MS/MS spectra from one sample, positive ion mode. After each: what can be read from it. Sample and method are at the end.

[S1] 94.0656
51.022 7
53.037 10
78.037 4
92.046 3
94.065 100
Composition C6H8N+; not identified further. This scan alone may not settle the call. Observed at 14.7 min.

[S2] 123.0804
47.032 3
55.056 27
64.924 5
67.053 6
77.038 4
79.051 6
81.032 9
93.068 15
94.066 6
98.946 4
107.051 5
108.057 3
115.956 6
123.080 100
Composition C8H11O+; not identified further. This scan alone may not settle the call. Observed at 14.7 min.

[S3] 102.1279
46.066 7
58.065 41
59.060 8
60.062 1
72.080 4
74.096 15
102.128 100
Likely Triethylamine, CCN(CC)CC (C6H15N, [M+H]+). Likely class: Organonitrogen compounds. Observed at 14.7 min.
Chance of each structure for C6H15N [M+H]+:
  Triethylamine, CCN(CC)CC: 82%
  not listed: 18%
Assigned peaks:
  m/z 46.066 C2H8N+ loss of C4H8
  m/z 58.065 C3H8N+ loss of C3H8
  m/z 72.080 C4H10N+ loss of C2H6
  m/z 74.096 C4H12N+ loss of C2H4
  m/z 102.128 precursor

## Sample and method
Sample origin: Dictyotales
Instrument: UHPLC-ESI-MS qTof
Preparation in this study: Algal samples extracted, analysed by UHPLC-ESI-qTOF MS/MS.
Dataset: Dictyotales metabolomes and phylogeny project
